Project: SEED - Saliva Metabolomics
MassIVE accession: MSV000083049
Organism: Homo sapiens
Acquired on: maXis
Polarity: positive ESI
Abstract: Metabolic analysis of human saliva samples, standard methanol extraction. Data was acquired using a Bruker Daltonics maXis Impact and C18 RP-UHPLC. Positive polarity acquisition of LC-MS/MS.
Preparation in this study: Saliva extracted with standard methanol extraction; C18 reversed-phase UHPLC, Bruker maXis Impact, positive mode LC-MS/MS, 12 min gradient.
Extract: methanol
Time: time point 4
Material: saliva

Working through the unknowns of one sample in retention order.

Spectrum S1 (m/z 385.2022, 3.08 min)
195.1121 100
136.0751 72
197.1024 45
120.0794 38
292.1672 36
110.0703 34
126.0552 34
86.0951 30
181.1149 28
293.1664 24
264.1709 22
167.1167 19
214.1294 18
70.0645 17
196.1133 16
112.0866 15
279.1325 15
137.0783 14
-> Low-mass fragments fit 126.0552 C6H8NO2+, 70.0645 C4H8N+. Commonly read as 70.0645 (proline immonium), though other structures fit. Formula: undetermined. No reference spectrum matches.

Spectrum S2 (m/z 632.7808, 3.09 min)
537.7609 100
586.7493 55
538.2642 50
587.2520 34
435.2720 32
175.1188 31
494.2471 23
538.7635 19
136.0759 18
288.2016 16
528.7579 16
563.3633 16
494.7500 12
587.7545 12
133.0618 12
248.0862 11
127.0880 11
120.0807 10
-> Low-mass fragments fit 120.0807 C8H10N+. Formula: undetermined. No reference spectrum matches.

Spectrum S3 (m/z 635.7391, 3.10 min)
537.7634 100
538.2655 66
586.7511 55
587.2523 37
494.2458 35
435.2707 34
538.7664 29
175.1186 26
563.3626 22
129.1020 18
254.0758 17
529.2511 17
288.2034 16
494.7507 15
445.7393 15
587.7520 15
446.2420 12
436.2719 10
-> Mass differences fit H3PO4 to 537.7634. Formula: undetermined. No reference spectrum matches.
